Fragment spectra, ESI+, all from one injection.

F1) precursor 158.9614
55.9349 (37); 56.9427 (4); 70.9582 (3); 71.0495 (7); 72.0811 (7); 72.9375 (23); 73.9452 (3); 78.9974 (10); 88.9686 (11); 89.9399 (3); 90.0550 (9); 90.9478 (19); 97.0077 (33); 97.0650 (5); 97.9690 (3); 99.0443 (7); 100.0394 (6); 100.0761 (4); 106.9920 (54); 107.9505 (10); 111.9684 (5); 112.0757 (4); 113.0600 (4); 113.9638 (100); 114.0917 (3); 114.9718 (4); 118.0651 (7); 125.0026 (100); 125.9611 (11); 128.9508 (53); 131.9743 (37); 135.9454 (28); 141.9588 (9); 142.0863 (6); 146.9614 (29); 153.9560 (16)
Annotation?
Reads as inorganic or metal-containing ion. Eluted at 0.8 min.

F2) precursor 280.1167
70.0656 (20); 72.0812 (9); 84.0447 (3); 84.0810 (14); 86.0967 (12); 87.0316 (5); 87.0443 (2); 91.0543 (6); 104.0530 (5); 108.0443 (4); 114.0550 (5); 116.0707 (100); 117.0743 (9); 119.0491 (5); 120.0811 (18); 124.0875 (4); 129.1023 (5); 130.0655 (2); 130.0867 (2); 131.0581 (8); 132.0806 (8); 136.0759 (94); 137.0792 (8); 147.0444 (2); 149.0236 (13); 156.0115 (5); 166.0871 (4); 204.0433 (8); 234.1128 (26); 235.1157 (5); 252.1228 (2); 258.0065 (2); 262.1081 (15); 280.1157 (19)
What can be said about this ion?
Tentative composition C14H18NO5+. A better scan would help confirm this. Eluted at 0.8 min.
Peaks:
70.0656 = C4H8N+
72.0812 = C4H10N+
84.0810 = C5H10N+ loss of C9H8O5
86.0967 = C5H12N+ loss of C9H6O5
91.0543 = C7H7+ loss of C7H11NO5
108.0443 = C6H6NO+ loss of C8H12O4
114.0550 = C5H8NO2+ loss of C9H10O3
116.0707 = C5H10NO2+ loss of C9H8O3
119.0491 = C8H7O+ loss of C6H11NO4
120.0811 = C8H10N+ loss of C6H8O5
132.0806 = C9H10N+ loss of C5H8O5
136.0759 = C8H10NO+ loss of C6H8O4
149.0236 = C8H5O3+ loss of C6H13NO2
166.0871 = C9H12NO2+ loss of C5H6O3
234.1128 = C13H16NO3+ loss of CH2O2
262.1081 = C14H16NO4+ loss of H2O
280.1157 = C14H18NO5+ precursor

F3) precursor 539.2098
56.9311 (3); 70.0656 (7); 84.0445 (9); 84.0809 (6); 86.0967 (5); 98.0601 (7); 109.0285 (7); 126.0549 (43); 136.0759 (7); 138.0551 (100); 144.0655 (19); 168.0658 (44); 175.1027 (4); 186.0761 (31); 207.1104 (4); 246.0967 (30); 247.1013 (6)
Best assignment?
[M+H]+ of C21H34N2O14; probably (DAG)(NAM)-None, CC(=O)NC1C(OC2C(CO)OC(O)C(NC(C)=O)C2OC(C)C(=O)O)OC(COC(C)=O)C(O)C1O or a near isomer. Likely class: Organooxygen compounds. Eluted at 0.7 min.
Peaks:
70.0656 = C4H8N+
84.0445 = C4H6NO+
84.0809 = C5H10N+
86.0967 = C5H12N+
98.0601 = C5H8NO+
109.0285 = C6H5O2+
126.0549 = C6H8NO2+
136.0759 = C8H10NO+
138.0551 = C7H8NO2+
144.0655 = C6H10NO3+
168.0658 = C8H10NO3+
186.0761 = C8H12NO4+
246.0967 = C10H16NO6+
Candidates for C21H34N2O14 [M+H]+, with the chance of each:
(DAG)(NAM)-None, CC(=O)NC1C(OC2C(CO)OC(O)C(NC(C)=O)C2OC(C)C(=O)O)OC(COC(C)=O)C(O)C1O: 0.11
none of these: 0.89

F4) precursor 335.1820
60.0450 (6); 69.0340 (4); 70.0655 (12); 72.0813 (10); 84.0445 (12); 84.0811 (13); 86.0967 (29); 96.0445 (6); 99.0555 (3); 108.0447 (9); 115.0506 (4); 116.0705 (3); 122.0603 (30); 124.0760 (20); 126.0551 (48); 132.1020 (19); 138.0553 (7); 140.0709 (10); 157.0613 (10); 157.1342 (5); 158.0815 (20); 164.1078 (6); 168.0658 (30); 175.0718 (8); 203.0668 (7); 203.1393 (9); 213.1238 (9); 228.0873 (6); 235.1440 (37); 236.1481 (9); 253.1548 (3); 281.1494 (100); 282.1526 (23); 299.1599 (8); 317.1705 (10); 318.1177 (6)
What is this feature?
Likely formula C14H26N2O7 ([M+H]+, ion C14H27N2O7+). Eluted at 0.8 min.
Peaks:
60.0450 = C2H6NO+
70.0655 = C4H8N+
72.0813 = C4H10N+
84.0445 = C4H6NO+
84.0811 = C5H10N+
86.0967 = C5H12N+
96.0445 = C5H6NO+
108.0447 = C6H6NO+
122.0603 = C7H8NO+
124.0760 = C7H10NO+
126.0551 = C6H8NO2+
132.1020 = C6H14NO2+
138.0553 = C7H8NO2+ loss of C7H19NO5
140.0709 = C7H10NO2+ loss of C7H17NO5
157.0613 = C6H9N2O3+ loss of C8H18O4
157.1342 = C8H17N2O+ loss of C6H10O6
158.0815 = C7H12NO3+ loss of C7H15NO4
164.1078 = C10H14NO+ loss of C4H13NO6
168.0658 = C8H10NO3+ loss of C6H17NO4
175.0718 = C6H11N2O4+ loss of C8H16O3
203.0668 = C7H11N2O5+ loss of C7H16O2
203.1393 = C9H19N2O3+ loss of C5H8O4
213.1238 = C10H17N2O3+ loss of C4H10O4
235.1440 = C13H19N2O2+ loss of CH8O5
281.1494 = C14H21N2O4+ loss of 3 H2O
299.1599 = C14H23N2O5+ loss of 2 H2O
317.1705 = C14H25N2O6+ loss of H2O

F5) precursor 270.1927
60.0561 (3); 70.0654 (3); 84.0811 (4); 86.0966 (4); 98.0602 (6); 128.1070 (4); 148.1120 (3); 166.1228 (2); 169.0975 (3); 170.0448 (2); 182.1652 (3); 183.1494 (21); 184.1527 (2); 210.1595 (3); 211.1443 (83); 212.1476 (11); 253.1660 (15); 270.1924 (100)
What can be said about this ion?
[M+H]+ of C12H23N5O2; a weak lead is cyclo(L-Leu-Arg), CC(C)CC1NC(=O)C(CCCNC(=N)N)NC1=O or something close to it. Likely class: Carboxylic acids and derivatives. Eluted at 0.8 min.
Peaks:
84.0811 = C5H10N+ loss of C7H14N4O2
86.0966 = C5H12N+ loss of C7H12N4O2
98.0602 = C5H8NO+ loss of C7H16N4O
128.1070 = C7H14NO+ loss of C5H10N4O
183.1494 = C10H19N2O+ loss of C2H5N3O
211.1443 = C11H19N2O2+ loss of CH5N3
253.1660 = C12H21N4O2+ loss of NH3
270.1924 = C12H24N5O2+ precursor
Candidates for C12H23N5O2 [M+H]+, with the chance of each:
cyclo(L-Leu-Arg), CC(C)CC1NC(=O)C(CCCNC(=N)N)NC1=O: 0.36
CCC(C)C1NC(=O)C(CCCNC(=N)N)NC1=O (in silico): 0.08
none of these: 0.56

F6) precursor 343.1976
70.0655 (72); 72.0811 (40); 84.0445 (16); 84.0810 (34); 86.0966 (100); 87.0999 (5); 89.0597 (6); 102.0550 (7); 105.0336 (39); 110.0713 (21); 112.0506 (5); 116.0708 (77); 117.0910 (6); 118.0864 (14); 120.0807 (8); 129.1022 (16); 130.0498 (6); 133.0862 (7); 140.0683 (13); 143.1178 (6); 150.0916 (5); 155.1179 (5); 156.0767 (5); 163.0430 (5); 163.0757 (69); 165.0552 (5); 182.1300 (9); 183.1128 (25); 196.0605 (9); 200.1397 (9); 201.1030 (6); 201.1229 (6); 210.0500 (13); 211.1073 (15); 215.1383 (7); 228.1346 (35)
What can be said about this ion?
Likely formula C15H26N4O5 ([M+H]+, ion C15H27N4O5+). A better scan would help confirm this. Eluted at 0.7 min.
Peaks:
70.0655 = C4H8N+
72.0811 = C4H10N+
84.0445 = C4H6NO+
84.0810 = C5H10N+
86.0966 = C5H12N+
89.0597 = C4H9O2+
102.0550 = C4H8NO2+
105.0336 = C7H5O+
110.0713 = C5H8N3+
112.0506 = C4H6N3O+
116.0708 = C5H10NO2+
117.0910 = C6H13O2+
118.0864 = C5H12NO2+
120.0807 = C8H10N+
129.1022 = C6H13N2O+
130.0498 = C5H8NO3+
133.0862 = C6H13O3+
143.1178 = C7H15N2O+
150.0916 = C9H12NO+ loss of C6H15N3O4
155.1179 = C8H15N2O+ loss of C7H12N2O4
156.0767 = C6H10N3O2+ loss of C9H17NO3
163.0757 = C10H11O2+ loss of C5H16N4O3
165.0552 = C9H9O3+ loss of C6H18N4O2
183.1128 = C9H15N2O2+ loss of C6H12N2O3
196.0605 = C9H10NO4+ loss of C6H17N3O
200.1397 = C9H18N3O2+ loss of C6H9NO3
201.1030 = C12H13N2O+ loss of C3H14N2O4
201.1229 = C9H17N2O3+ loss of C6H10N2O2
211.1073 = C10H15N2O3+ loss of C5H12N2O2
215.1383 = C10H19N2O3+ loss of C5H8N2O2
228.1346 = C10H18N3O3+ loss of C5H9NO2

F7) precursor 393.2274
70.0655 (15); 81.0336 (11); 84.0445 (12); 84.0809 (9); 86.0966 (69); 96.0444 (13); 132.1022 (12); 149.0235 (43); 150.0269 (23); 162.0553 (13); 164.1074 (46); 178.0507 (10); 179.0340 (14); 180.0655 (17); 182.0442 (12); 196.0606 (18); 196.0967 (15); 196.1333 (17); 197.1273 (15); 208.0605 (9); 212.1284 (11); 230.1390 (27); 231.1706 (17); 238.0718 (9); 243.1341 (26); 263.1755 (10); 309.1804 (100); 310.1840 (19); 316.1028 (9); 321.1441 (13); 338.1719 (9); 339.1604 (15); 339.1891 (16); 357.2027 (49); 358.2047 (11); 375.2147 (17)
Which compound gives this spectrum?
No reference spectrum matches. No confident formula. Fragments with one fitting formula: 164.1074 C10H14NO+, 86.0966 C5H12N+, 84.0809 C5H10N+, 84.0445 C4H6NO+, 70.0655 C4H8N+. Eluted at 0.8 min.

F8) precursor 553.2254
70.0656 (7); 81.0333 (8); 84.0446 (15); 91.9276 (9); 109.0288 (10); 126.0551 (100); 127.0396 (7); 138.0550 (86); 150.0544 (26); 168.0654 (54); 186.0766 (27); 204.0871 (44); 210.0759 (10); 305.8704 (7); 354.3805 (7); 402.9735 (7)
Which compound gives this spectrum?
Likely formula C22H36N2O14 ([M+H]+, ion C22H37N2O14+). Likely class: Organooxygen compounds. Eluted at 0.8 min.
Peaks:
70.0656 = C4H8N+
81.0333 = C5H5O+
84.0446 = C4H6NO+
109.0288 = C6H5O2+
126.0551 = C6H8NO2+
127.0396 = C6H7O3+
138.0550 = C7H8NO2+
150.0544 = C8H8NO2+
168.0654 = C8H10NO3+
186.0766 = C8H12NO4+
204.0871 = C8H14NO5+
210.0759 = C10H12NO4+
Candidates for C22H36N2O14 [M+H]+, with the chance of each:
COC(=O)C(C)OC1C(NC(C)=O)C(O)OC(COC(C)=O)C1OC1OC(CO)C(O)C(O)C1NC(C)=O (in silico): 0.15
none of these: 0.85

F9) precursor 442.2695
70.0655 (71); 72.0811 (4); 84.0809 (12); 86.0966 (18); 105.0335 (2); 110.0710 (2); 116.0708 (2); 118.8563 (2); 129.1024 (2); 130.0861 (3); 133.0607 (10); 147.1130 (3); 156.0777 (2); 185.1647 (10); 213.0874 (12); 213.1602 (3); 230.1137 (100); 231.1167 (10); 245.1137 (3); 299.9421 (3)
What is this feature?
Tentative composition C25H36N3O4+. The call may need more than this one scan. Eluted at 0.8 min.
Peaks:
70.0655 = C4H8N+
72.0811 = C4H10N+
84.0809 = C5H10N+
86.0966 = C5H12N+
133.0607 = C4H9N2O3+
185.1647 = C10H21N2O+
213.0874 = C9H13N2O4+
230.1137 = C9H16N3O4+
Candidates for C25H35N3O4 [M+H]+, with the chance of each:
O=C(CCc1ccccc1O)NCCCCNCCCNC(=O)CCc1ccccc1O (in silico): 0.10
none of these: 0.90

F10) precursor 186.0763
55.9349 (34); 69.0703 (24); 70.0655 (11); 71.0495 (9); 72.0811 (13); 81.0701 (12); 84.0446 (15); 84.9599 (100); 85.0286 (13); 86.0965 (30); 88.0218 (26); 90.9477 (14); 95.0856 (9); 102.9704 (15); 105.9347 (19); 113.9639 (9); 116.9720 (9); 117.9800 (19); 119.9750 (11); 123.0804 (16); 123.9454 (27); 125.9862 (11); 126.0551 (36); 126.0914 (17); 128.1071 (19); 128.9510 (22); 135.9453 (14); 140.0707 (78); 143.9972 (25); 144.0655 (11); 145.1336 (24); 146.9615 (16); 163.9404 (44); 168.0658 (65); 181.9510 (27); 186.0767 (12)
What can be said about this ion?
Likely formula C8H11NO4 ([M+H]+, ion C8H12NO4+). Much of the strong signal is not assigned to this ion. Eluted at 0.8 min.

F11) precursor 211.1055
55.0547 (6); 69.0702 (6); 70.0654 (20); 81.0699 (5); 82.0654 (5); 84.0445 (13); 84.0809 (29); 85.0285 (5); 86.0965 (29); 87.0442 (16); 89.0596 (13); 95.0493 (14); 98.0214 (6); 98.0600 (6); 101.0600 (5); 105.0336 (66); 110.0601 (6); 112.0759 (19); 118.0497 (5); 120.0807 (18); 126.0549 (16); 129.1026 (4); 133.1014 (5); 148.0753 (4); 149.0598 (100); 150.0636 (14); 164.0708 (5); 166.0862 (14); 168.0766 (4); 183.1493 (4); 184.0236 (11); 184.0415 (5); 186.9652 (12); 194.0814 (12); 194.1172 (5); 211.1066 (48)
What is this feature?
Likely formula C8H16N2O3 ([M+Na]+, ion C8H16N2NaO3+). Likely class: Carboxylic acids and derivatives. A better scan would help confirm this. Eluted at 0.7 min.
Peaks:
55.0547 = C4H7+ loss of C4H9N2NaO3
69.0702 = C5H9+ loss of C3H7N2NaO3
70.0654 = C4H8N+ loss of C4H8NNaO3
81.0699 = C6H9+ loss of C2H7N2NaO3
82.0654 = C5H8N+ loss of C3H8NNaO3
84.0445 = C4H6NO+ loss of C4H10NNaO2
84.0809 = C5H10N+ loss of C3H6NNaO3
85.0285 = C4H5O2+ loss of C4H11N2NaO
86.0965 = C5H12N+ loss of C3H4NNaO3
87.0442 = C4H7O2+ loss of C4H9N2NaO
89.0596 = C4H9O2+ loss of C4H7N2NaO
95.0493 = C6H7O+ loss of C2H9N2NaO2
98.0214 = C2H5NNaO2+ loss of C6H11NO
98.0600 = C5H8NO+ loss of C3H8NNaO2
101.0600 = C5H9O2+ loss of C3H7N2NaO
105.0336 = C7H5O+ loss of CH11N2NaO2
110.0601 = C6H8NO+ loss of C2H8NNaO2
112.0759 = C6H10NO+ loss of C2H6NNaO2
118.0497 = C4H8NO3+ loss of C4H8NNa
120.0807 = C8H10N+ loss of H6NNaO3
126.0549 = C6H8NO2+ loss of C2H8NNaO
129.1026 = C6H13N2O+ loss of C2H3NaO2
211.1066 = C8H16N2NaO3+ precursor

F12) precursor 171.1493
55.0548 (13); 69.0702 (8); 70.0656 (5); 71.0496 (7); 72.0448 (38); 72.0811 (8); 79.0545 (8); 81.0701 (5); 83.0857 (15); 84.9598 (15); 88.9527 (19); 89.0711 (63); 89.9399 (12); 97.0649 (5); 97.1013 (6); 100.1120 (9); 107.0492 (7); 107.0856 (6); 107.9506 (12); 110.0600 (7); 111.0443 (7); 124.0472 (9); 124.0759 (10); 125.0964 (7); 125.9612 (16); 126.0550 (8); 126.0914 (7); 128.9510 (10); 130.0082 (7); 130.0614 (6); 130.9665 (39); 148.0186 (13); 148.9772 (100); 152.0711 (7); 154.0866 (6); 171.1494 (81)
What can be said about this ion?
Likely formula C9H18N2O ([M+H]+, ion C9H19N2O+). Eluted at 0.8 min.

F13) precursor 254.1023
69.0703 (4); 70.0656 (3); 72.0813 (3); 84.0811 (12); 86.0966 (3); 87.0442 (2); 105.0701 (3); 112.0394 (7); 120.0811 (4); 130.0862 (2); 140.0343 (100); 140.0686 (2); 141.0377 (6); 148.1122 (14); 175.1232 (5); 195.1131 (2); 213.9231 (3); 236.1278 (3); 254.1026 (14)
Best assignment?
Likely formula C12H15NO5 ([M+H]+, ion C12H16NO5+). Eluted at 0.8 min.
Peaks:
69.0703 = C5H9+ loss of C7H7NO5
84.0811 = C5H10N+ loss of C7H6O5
112.0394 = C5H6NO2+ loss of C7H10O3
140.0343 = C6H6NO3+ loss of C6H10O2
148.1122 = C10H14N+ loss of C2H2O5
254.1026 = C12H16NO5+ precursor

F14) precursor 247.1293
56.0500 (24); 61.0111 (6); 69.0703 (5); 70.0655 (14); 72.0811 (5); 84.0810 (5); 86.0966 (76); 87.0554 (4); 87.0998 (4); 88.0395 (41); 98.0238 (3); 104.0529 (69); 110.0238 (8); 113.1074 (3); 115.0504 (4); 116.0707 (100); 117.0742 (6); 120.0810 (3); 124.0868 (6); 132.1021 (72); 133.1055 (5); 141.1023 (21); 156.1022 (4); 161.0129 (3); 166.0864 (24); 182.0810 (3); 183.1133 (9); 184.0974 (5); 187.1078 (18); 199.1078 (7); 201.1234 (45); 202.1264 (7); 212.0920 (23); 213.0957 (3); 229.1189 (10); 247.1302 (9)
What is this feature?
[M+H]+ of C10H18N2O5; a weak lead is Asp-Ile, CCC(C)C(NC(=O)C(N)CC(=O)O)C(=O)O or something close to it. Likely class: Carboxylic acids and derivatives. Eluted at 0.7 min.
Peaks:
56.0500 = C3H6N+ loss of C7H13NO5
69.0703 = C5H9+ loss of C5H10N2O5
70.0655 = C4H8N+ loss of C6H11NO5
72.0811 = C4H10N+ loss of C6H9NO5
84.0810 = C5H10N+ loss of C5H9NO5
86.0966 = C5H12N+ loss of C5H7NO5
88.0395 = C3H6NO2+ loss of C7H13NO3
110.0238 = C5H4NO2+ loss of C5H15NO3
116.0707 = C5H10NO2+ loss of C5H9NO3
132.1021 = C6H14NO2+ loss of C4H5NO3
141.1023 = C7H13N2O+ loss of C3H6O4
166.0864 = C9H12NO2+ loss of CH7NO3
183.1133 = C9H15N2O2+ loss of CH2O2 + H2O
184.0974 = C9H14NO3+ loss of CH5NO2
187.1078 = C8H15N2O3+ loss of C2H4O2
199.1078 = C9H15N2O3+ loss of CH4O2
201.1234 = C9H17N2O3+ loss of CH2O2
212.0920 = C10H14NO4+ loss of H2O + NH3
229.1189 = C10H17N2O4+ loss of H2O
247.1302 = C10H19N2O5+ precursor
Candidates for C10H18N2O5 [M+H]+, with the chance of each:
Asp-Ile, CCC(C)C(NC(=O)C(N)CC(=O)O)C(=O)O: 0.63
aspartylleucine, CC(C)CC(NC(=O)C(N)CC(=O)O)C(=O)O: 0.11
none of these: 0.26

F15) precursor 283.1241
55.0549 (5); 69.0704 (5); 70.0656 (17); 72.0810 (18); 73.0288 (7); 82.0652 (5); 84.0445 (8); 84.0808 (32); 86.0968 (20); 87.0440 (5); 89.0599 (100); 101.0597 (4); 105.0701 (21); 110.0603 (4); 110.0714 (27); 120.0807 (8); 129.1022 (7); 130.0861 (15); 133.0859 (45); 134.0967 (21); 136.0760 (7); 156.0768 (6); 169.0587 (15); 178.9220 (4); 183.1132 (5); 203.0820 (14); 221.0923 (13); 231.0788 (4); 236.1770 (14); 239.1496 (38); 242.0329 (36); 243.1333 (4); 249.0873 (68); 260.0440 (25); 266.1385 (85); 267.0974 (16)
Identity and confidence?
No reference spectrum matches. No confident formula. Fragments with one fitting formula: 134.0967 C9H12N+, 120.0807 C8H10N+, 105.0701 C8H9+, 86.0968 C5H12N+, 84.0808 C5H10N+, 84.0445 C4H6NO+, 73.0288 C3H5O2+, 72.0810 C4H10N+, 70.0656 C4H8N+, 69.0704 C5H9+. Eluted at 0.8 min.

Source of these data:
Organism or sample type: Mus musculus
Mass spectrometer: Q Exactive
Preparation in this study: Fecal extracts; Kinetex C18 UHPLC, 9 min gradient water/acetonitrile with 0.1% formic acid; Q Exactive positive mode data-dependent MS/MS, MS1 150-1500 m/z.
Method: C18 UHPLC, Q Exactive, positive mode
Strain: C57BL/6N
Material: feces
Title: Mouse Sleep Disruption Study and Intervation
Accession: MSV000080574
